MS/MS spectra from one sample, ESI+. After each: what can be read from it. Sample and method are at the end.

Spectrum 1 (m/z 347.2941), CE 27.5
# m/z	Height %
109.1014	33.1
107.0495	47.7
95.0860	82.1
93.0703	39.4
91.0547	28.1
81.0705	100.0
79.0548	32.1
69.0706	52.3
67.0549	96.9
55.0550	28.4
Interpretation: Tentatively the lipid FA 23:4 (C23H38O2, [M+H]+).
Fragment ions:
m/z 109.1014 C8H13+
m/z 107.0495 C7H7O+
m/z 95.0860 C7H11+
m/z 93.0703 C7H9+
m/z 91.0547 C7H7+
m/z 81.0705 C6H9+
m/z 79.0548 C6H7+
m/z 69.0706 C5H9+
m/z 67.0549 C5H7+
m/z 55.0550 C4H7+

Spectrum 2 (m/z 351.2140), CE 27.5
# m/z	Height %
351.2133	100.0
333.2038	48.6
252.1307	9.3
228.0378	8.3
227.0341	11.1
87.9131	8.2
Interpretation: Best ion formula, uncertain: C18H32NaO5+.
Fragment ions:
m/z 351.2133 precursor
m/z 333.2038 C18H30NaO4+ loss of H2O

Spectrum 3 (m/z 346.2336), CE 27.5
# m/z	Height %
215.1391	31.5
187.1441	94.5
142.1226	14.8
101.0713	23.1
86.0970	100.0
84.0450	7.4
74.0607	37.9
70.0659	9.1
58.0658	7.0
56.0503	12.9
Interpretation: [M+H]+ of C16H31N3O5; a weak lead is Thr-Leu-Ile, CCC(C)C(NC(=O)C(CC(C)C)NC(=O)C(N)C(C)O)C(=O)O or something close to it. Class: Polypeptides.
Candidates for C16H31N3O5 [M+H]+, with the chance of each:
Thr-Ile-Ile, CCC(C)C(NC(=O)C(NC(=O)C(N)C(C)O)C(C)CC)C(=O)O 0.13
Thr-Ile-Leu, CCC(C)C(NC(=O)C(N)C(C)O)C(=O)NC(CC(C)C)C(=O)O 0.07
Thr-Leu-Ile, CCC(C)C(NC(=O)C(CC(C)C)NC(=O)C(N)C(C)O)C(=O)O 0.05
none of these 0.75
Fragment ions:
m/z 215.1391 C10H19N2O3+
m/z 187.1441 C9H19N2O2+
m/z 142.1226 C8H16NO+
m/z 101.0713 C4H9N2O+
m/z 86.0970 C5H12N+
m/z 84.0450 C4H6NO+
m/z 74.0607 C3H8NO+
m/z 70.0659 C4H8N+
m/z 58.0658 C3H8N+
m/z 56.0503 C3H6N+

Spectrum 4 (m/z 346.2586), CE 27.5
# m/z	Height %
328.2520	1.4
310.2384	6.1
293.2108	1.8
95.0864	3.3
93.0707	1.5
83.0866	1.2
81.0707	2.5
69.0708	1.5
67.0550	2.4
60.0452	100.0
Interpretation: Ion C18H36NO5+, likely [M+H]+ of C18H35NO5; structure open.
Fragment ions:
m/z 310.2384 C18H32NO3+ loss of 2 H2O
m/z 60.0452 C2H6NO+

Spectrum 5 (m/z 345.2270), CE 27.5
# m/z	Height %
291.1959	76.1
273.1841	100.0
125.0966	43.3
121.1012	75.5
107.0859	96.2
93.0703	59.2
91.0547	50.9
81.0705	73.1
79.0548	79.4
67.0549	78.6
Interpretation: Ion C18H33O6+, likely [M+H]+ of C18H32O6; structure open.
Candidates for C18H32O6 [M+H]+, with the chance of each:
FA 18:2+4O, CCC(O)C1CC(O)C(C=CC(O)CCCCCCCC(=O)O)O1 0.08
delta14-10-PhytoF, CCC(O)C=CC1OC(C(O)CCCCCCCC(=O)O)CC1O 0.06
delta14-9-PhytoF, CCC(O)C=CC(O)C1CC(O)C(CCCCCCCC(=O)O)O1 0.04
delta10-13-PhytoF, CCC1OC(C(O)C=CC(O)CCCCCCCC(=O)O)CC1O 0.03
none of these 0.79
Fragment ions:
m/z 291.1959 C18H27O3+ loss of 3 H2O
m/z 125.0966 C8H13O+
m/z 121.1012 C9H13+
m/z 107.0859 C8H11+
m/z 93.0703 C7H9+
m/z 91.0547 C7H7+
m/z 81.0705 C6H9+
m/z 79.0548 C6H7+
m/z 67.0549 C5H7+

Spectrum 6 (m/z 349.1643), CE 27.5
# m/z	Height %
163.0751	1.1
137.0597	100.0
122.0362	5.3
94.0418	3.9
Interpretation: Ion C19H25O6+, likely [M+H]+ of C19H24O6; structure open.
Candidates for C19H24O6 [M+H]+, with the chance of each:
COc1ccc(CCC(O)c2cc(OC)c(OC)c(OC)c2)cc1O 0.07
COc1cc(CC(CO)C(CO)Cc2ccc(O)c(O)c2)ccc1O 0.04
none of these 0.89
Fragment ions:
m/z 137.0597 C8H9O2+

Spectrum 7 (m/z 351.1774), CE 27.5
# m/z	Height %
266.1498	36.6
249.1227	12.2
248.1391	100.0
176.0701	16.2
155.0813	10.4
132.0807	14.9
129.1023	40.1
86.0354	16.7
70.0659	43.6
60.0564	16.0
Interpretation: Small ions: 155.0813 C7H11N2O2+, 132.0807 C9H10N+, 129.1023 C6H13N2O+.

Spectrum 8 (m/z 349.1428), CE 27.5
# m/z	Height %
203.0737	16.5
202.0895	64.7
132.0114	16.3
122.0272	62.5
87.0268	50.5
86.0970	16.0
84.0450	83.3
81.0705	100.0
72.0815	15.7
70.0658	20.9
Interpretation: Ion C14H25N2O6S+, likely [M+H]+ of C14H24N2O6S; structure open. Class: Carboxylic acids and derivatives.
Fragment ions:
m/z 203.0737 C9H15O3S+
m/z 202.0895 C9H16NO2S+
m/z 132.0114 C4H6NO2S+
m/z 122.0272 C3H8NO2S+
m/z 87.0268 C4H7S+
m/z 86.0970 C5H12N+
m/z 84.0450 C4H6NO+
m/z 81.0705 C6H9+
m/z 72.0815 C4H10N+
m/z 70.0658 C4H8N+

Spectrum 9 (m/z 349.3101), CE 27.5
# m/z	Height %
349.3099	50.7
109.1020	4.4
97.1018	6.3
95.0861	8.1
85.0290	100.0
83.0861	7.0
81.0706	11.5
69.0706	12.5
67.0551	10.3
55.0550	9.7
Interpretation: Ion C23H41O2+, likely [M+H]+ of C23H40O2; structure open.
Candidates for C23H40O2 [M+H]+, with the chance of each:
CCCCCCCCC=CCCCCCCCC1CC(=O)C=C(C)O1 (in silico) 0.15
none of these 0.85
Fragment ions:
m/z 349.3099 precursor
m/z 109.1020 C8H13+
m/z 97.1018 C7H13+
m/z 95.0861 C7H11+
m/z 85.0290 C4H5O2+
m/z 83.0861 C6H11+
m/z 81.0706 C6H9+
m/z 69.0706 C5H9+
m/z 67.0551 C5H7+
m/z 55.0550 C4H7+

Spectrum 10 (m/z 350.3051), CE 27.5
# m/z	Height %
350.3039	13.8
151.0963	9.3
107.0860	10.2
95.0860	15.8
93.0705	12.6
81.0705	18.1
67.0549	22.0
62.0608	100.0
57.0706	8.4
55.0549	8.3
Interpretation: Tentatively the lipid NAE 20:3 (C22H39NO2, [M+H]+).
Fragment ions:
m/z 350.3039 precursor
m/z 107.0860 C8H11+
m/z 95.0860 C7H11+
m/z 93.0705 C7H9+
m/z 81.0705 C6H9+
m/z 67.0549 C5H7+
m/z 62.0608 C2H8NO+
m/z 57.0706 C4H9+
m/z 55.0549 C4H7+

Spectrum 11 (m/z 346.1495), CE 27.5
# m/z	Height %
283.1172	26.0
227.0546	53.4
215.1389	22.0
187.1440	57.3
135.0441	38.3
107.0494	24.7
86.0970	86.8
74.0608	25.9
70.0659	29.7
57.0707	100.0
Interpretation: Best ion formula, uncertain: C15H24NO8+.
Fragment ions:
m/z 283.1172 C14H19O6+ loss of CH5NO2
m/z 227.0546 C10H11O6+
m/z 135.0441 C8H7O2+
m/z 107.0494 C7H7O+
m/z 86.0970 C5H12N+
m/z 74.0608 C3H8NO+
m/z 70.0659 C4H8N+
m/z 57.0707 C4H9+

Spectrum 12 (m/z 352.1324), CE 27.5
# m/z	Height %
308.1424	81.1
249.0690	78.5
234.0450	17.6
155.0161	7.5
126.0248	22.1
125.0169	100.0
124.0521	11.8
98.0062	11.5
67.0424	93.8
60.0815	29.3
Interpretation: Best ion formula, uncertain: C16H22N3O4S+.
Fragment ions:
m/z 308.1424 C15H22N3O2S+ loss of CO2
m/z 249.0690 C12H13N2O2S+
m/z 234.0450 C11H10N2O2S+•
m/z 155.0161 C7H7O2S+
m/z 126.0248 C5H6N2S+•
m/z 125.0169 C5H5N2S+
m/z 124.0521 C7H8O2+•
m/z 98.0062 C4H4NS+
m/z 60.0815 C3H10N+

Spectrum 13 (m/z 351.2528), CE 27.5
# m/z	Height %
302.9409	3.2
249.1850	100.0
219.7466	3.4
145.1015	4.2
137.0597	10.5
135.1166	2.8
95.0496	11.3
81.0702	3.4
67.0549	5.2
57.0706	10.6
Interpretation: Ion C21H35O4+, likely [M+H]+ of C21H34O4; structure open.
Fragment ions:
m/z 249.1850 C16H25O2+
m/z 145.1015 C11H13+
m/z 137.0597 C8H9O2+
m/z 95.0496 C6H7O+
m/z 67.0549 C5H7+
m/z 57.0706 C4H9+

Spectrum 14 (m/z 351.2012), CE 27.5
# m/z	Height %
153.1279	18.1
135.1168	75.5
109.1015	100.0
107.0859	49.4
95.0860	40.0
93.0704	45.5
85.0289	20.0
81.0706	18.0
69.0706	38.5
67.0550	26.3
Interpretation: Ion C16H31O8+, likely [M+H]+ of C16H30O8; structure open.
Fragment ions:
m/z 153.1279 C10H17O+
m/z 135.1168 C10H15+
m/z 109.1015 C8H13+
m/z 107.0859 C8H11+
m/z 95.0860 C7H11+
m/z 93.0704 C7H9+
m/z 85.0289 C4H5O2+
m/z 81.0706 C6H9+
m/z 69.0706 C5H9+
m/z 67.0550 C5H7+

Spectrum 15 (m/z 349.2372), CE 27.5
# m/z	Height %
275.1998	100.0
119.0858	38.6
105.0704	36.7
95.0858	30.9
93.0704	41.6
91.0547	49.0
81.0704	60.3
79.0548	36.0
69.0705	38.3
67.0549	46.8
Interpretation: Ion formula C21H33O4+; adduct and structure open.
Candidates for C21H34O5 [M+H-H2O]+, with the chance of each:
CCC=CCC1C(=O)C=CC1CCCCCCCC(=O)OCC(O)CO 0.38
none of these 0.62
Fragment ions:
m/z 119.0858 C9H11+
m/z 105.0704 C8H9+
m/z 95.0858 C7H11+
m/z 93.0704 C7H9+
m/z 91.0547 C7H7+
m/z 81.0704 C6H9+
m/z 79.0548 C6H7+
m/z 69.0705 C5H9+
m/z 67.0549 C5H7+

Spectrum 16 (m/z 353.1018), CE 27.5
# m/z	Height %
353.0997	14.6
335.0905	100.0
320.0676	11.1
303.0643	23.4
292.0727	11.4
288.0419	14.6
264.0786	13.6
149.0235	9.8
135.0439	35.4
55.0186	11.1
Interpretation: Ion C20H17O6+, likely [M+H]+ of C20H16O6; structure open.

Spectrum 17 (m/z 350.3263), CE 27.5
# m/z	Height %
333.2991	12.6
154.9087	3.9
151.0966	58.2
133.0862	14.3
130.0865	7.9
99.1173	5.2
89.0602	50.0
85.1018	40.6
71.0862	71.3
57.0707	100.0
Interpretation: [M+NH4]+ of C19H40O4; a weak lead is 2-[2-(2-tridecoxyethoxy)ethoxy]ethanol, CCCCCCCCCCCCCOCCOCCOCCO or something close to it.
Candidates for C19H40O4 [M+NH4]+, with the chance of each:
2-[2-(2-tridecoxyethoxy)ethoxy]ethanol, CCCCCCCCCCCCCOCCOCCOCCO 0.57
2-[2-[2-(11-methyldodecoxy)ethoxy]ethoxy]ethanol, CC(C)CCCCCCCCCCOCCOCCOCCO 0.07
none of these 0.36
Fragment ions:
m/z 151.0966 C6H15O4+
m/z 99.1173 C7H15+
m/z 85.1018 C6H13+
m/z 71.0862 C5H11+
m/z 57.0707 C4H9+

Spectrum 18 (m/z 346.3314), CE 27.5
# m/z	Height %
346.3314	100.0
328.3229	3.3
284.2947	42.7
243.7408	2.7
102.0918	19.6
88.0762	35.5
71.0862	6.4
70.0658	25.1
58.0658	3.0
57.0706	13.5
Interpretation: [M+H]+ of C20H43NO3; a weak lead is 2-[2-(2-hydroxyethoxy)ethyl-tetradecylamino]ethanol, CCCCCCCCCCCCCCN(CCO)CCOCCO or something close to it.
Candidates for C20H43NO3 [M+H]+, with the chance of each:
2-[2-(2-hydroxyethoxy)ethyl-tetradecylamino]ethanol, CCCCCCCCCCCCCCN(CCO)CCOCCO 0.52
none of these 0.48
Fragment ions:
m/z 346.3314 precursor
m/z 284.2947 C18H38NO+ loss of C2H6O2
m/z 102.0918 C5H12NO+
m/z 88.0762 C4H10NO+
m/z 71.0862 C5H11+
m/z 70.0658 C4H8N+
m/z 58.0658 C3H8N+
m/z 57.0706 C4H9+

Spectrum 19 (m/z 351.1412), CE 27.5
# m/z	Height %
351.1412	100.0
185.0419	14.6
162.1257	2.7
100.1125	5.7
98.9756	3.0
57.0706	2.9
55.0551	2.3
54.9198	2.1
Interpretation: Small ions: 100.1125 C6H14N+.

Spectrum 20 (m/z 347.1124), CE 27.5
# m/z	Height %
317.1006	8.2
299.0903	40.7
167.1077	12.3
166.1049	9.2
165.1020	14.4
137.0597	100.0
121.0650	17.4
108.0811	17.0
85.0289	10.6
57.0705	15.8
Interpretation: Best ion formula, uncertain: C18H19O7+.
Fragment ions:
m/z 167.1077 C10H15O2+
m/z 137.0597 C8H9O2+
m/z 121.0650 C8H9O+
m/z 85.0289 C4H5O2+
m/z 57.0705 C4H9+

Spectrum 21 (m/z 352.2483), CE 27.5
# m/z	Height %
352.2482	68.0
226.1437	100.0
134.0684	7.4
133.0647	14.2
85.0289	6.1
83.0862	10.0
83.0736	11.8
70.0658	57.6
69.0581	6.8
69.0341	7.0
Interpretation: Ion C20H34NO4+, likely [M+H]+ of C20H33NO4; structure open.
Fragment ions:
m/z 352.2482 precursor
m/z 226.1437 C12H20NO3+
m/z 133.0647 C9H9O+
m/z 85.0289 C4H5O2+
m/z 83.0862 C6H11+
m/z 70.0658 C4H8N+
m/z 69.0341 C4H5O+

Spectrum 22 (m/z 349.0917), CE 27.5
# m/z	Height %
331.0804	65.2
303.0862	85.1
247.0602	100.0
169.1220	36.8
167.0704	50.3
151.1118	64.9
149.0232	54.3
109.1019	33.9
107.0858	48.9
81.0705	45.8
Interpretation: Tentatively Dihydrosyringetin, COc1cc(C2Oc3cc(O)cc(O)c3C(=O)C2O)cc(OC)c1O (C17H16O8, [M+H]+).
Candidates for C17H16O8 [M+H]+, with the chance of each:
Dihydrosyringetin, COc1cc(C2Oc3cc(O)cc(O)c3C(=O)C2O)cc(OC)c1O 0.65
none of these 0.35
Fragment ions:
m/z 303.0862 C16H15O6+ loss of CH2O2
m/z 247.0602 C13H11O5+
m/z 167.0704 C9H11O3+
m/z 149.0232 C8H5O3+
m/z 107.0858 C8H11+
m/z 81.0705 C6H9+

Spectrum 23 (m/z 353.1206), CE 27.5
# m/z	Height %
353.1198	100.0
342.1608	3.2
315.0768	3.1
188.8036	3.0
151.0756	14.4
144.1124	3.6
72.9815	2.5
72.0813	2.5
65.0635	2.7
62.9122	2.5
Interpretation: Small ions: 151.0756 C9H11O2+, 72.0813 C4H10N+.

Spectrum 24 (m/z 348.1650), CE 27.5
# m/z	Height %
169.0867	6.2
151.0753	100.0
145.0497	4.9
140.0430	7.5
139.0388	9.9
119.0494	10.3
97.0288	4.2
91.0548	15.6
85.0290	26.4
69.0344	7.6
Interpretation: Likely COc1cc(CCO)ccc1OC1OC(CO)C(O)C(O)C1O or a close isomer (C15H22O8, [M+NH4]+). Class: Organooxygen compounds.
Candidates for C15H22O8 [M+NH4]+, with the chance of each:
COc1cc(CCO)ccc1OC1OC(CO)C(O)C(O)C1O 0.12
COc1cc(CCOC2OC(CO)C(O)C(O)C2O)ccc1O 0.08
COc1ccc(CCO)cc1OC1OC(CO)C(O)C(O)C1O (in silico) 0.03
none of these 0.77
Fragment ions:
m/z 169.0867 C9H13O3+
m/z 151.0753 C9H11O2+
m/z 145.0497 C6H9O4+
m/z 139.0388 C7H7O3+
m/z 119.0494 C8H7O+
m/z 97.0288 C5H5O2+
m/z 91.0548 C7H7+
m/z 85.0290 C4H5O2+
m/z 69.0344 C4H5O+

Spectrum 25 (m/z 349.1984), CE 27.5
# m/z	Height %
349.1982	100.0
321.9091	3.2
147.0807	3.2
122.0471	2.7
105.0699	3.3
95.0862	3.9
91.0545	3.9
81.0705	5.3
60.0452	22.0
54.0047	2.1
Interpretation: Small ions: 105.0699 C8H9+, 91.0545 C7H7+, 81.0705 C6H9+. Commonly read as 91.0545 (benzyl or tropylium), though other structures fit.

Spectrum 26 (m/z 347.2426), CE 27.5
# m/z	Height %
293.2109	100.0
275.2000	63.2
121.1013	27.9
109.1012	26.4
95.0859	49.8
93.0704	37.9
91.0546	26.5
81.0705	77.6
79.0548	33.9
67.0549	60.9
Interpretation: Ion C18H35O6+, likely [M+H]+ of C18H34O6; structure open. Class: Fatty Acyls.
Candidates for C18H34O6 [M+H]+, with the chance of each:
Phloionic acid, O=C(O)CCCCCCCC(O)C(O)CCCCCCCC(=O)O 0.30
none of these 0.70
Fragment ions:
m/z 293.2109 C18H29O3+ loss of 3 H2O
m/z 275.2000 C18H27O2+ loss of H8O4
m/z 121.1013 C9H13+
m/z 109.1012 C8H13+
m/z 95.0859 C7H11+
m/z 93.0704 C7H9+
m/z 91.0546 C7H7+
m/z 81.0705 C6H9+
m/z 79.0548 C6H7+
m/z 67.0549 C5H7+

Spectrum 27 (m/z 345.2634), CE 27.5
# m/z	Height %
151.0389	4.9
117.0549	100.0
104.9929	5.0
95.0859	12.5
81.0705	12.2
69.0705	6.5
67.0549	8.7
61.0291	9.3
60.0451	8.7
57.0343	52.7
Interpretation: Best ion formula, uncertain: C19H37O5+.
Fragment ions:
m/z 117.0549 C5H9O3+
m/z 95.0859 C7H11+
m/z 81.0705 C6H9+
m/z 69.0705 C5H9+
m/z 67.0549 C5H7+
m/z 61.0291 C2H5O2+
m/z 57.0343 C3H5O+

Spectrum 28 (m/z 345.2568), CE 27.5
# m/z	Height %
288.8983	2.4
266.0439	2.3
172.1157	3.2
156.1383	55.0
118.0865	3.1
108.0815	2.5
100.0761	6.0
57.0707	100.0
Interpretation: Small ions: 156.1383 C9H18NO+, 100.0761 C5H10NO+.

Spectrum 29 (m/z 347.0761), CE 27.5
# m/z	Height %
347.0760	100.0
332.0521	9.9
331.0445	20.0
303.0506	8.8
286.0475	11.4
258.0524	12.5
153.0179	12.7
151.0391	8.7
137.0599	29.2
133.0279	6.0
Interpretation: Likely Syringetin, COc1cc(-c2oc3cc(O)cc(O)c3c(=O)c2O)cc(OC)c1O or a close isomer (C17H14O8, [M+H]+).
Candidates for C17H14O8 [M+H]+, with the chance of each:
Syringetin, COc1cc(-c2oc3cc(O)cc(O)c3c(=O)c2O)cc(OC)c1O 0.46
none of these 0.54
Fragment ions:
m/z 347.0760 precursor
m/z 332.0521 C16H12O8+•
m/z 331.0445 C16H11O8+ loss of CH4
m/z 303.0506 C15H11O7+ loss of C2H4O
m/z 286.0475 C15H10O6+•
m/z 258.0524 C14H10O5+•
m/z 153.0179 C7H5O4+
m/z 151.0391 C8H7O3+
m/z 137.0599 C8H9O2+
m/z 133.0279 C8H5O2+

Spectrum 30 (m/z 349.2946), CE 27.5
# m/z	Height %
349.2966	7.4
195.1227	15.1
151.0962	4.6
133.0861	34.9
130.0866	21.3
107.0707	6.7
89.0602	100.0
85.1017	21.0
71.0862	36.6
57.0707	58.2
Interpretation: Likely 2-[2-[2-(2-undecoxyethoxy)ethoxy]ethoxy]ethanol, CCCCCCCCCCCOCCOCCOCCOCCO or a close isomer (C19H40O5, [M+H]+). Class: Organooxygen compounds.
Candidates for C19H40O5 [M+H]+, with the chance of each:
2-[2-[2-(2-undecoxyethoxy)ethoxy]ethoxy]ethanol, CCCCCCCCCCCOCCOCCOCCOCCO 0.71
none of these 0.29
Fragment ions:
m/z 349.2966 precursor
m/z 195.1227 C8H19O5+
m/z 151.0962 C6H15O4+
m/z 107.0707 C4H11O3+
m/z 85.1017 C6H13+
m/z 71.0862 C5H11+
m/z 57.0707 C4H9+

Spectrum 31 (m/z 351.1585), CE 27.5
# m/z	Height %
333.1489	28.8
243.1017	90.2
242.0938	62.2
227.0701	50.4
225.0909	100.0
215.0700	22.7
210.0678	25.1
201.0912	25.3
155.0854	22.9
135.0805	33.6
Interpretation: Ion C22H23O4+, likely [M+H]+ of C22H22O4; structure open.
Candidates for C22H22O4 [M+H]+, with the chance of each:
tris(4-methoxyphenyl)methanol, COc1ccc(C(O)(c2ccc(OC)cc2)c2ccc(OC)cc2)cc1 0.38
tris(3-methoxyphenyl)methanol, COc1cccc(C(O)(c2cccc(OC)c2)c2cccc(OC)c2)c1 0.05
(2-methoxyphenyl)-bis(4-methoxyphenyl)methanol, COc1ccc(C(O)(c2ccc(OC)cc2)c2ccccc2OC)cc1 0.04
none of these 0.53
Fragment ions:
m/z 333.1489 C22H21O3+ loss of H2O
m/z 243.1017 C15H15O3+
m/z 242.0938 C15H14O3+•
m/z 227.0701 C14H11O3+
m/z 225.0909 C15H13O2+
m/z 215.0700 C13H11O3+
m/z 210.0678 C14H10O2+•
m/z 201.0912 C13H13O2+
m/z 155.0854 C12H11+
m/z 135.0805 C9H11O+

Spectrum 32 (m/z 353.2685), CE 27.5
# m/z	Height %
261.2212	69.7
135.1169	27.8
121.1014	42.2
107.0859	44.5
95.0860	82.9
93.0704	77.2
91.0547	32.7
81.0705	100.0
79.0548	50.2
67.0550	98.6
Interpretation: Tentatively the lipid MG 18:3 (C21H36O4, [M+H]+).
Fragment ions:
m/z 261.2212 C18H29O+ loss of C3H8O3
m/z 135.1169 C10H15+
m/z 121.1014 C9H13+
m/z 107.0859 C8H11+
m/z 95.0860 C7H11+
m/z 93.0704 C7H9+
m/z 91.0547 C7H7+
m/z 81.0705 C6H9+
m/z 79.0548 C6H7+
m/z 67.0550 C5H7+

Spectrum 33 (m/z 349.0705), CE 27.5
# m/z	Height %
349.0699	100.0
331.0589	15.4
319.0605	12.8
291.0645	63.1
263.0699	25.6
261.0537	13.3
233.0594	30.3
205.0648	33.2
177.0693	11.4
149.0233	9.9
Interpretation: Ion C20H13O6+, likely [M+H]+ of C20H12O6; structure open.
Candidates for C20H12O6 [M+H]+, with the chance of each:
O=Cc1cc2ccc3c(c2c(-c2ccc4c(c2)OCO4)c1C=O)OCO3 0.22
Oc1c2cocc2c(-c2ccc3cc2OCO3)c2cc3c(cc12)OCO3 0.09
O=C1COc2cc3cc4c(cc3c(-c3ccc5c(c3)OCO5)c21)OCO4 (in silico) 0.08
none of these 0.61
Fragment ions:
m/z 349.0699 precursor
m/z 319.0605 C19H11O5+ loss of CH2O
m/z 263.0699 C17H11O3+ loss of C3H2O3
m/z 233.0594 C16H9O2+
m/z 205.0648 C15H9O+
m/z 177.0693 C14H9+
m/z 149.0233 C8H5O3+

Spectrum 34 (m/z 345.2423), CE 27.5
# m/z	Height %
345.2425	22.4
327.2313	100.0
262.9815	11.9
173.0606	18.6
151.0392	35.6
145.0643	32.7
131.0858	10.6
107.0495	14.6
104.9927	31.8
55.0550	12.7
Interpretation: Ion C22H33O3+, likely [M+H]+ of C22H32O3; structure open.
Candidates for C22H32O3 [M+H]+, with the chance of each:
anacardic acid diene, CCCC=CCC=CCCCCCCCc1cccc(O)c1C(=O)O 0.49
none of these 0.51
Fragment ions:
m/z 345.2425 precursor
m/z 327.2313 C22H31O2+ loss of H2O
m/z 173.0606 C11H9O2+
m/z 151.0392 C8H7O3+
m/z 145.0643 C10H9O+
m/z 131.0858 C10H11+
m/z 107.0495 C7H7O+
m/z 55.0550 C4H7+

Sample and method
Source given for the study: Ginkgo biloba
Instrument: Q Exactive
Dataset: Reference metabolome of Ginkgo biloba, several tissues, redundant spectra removed
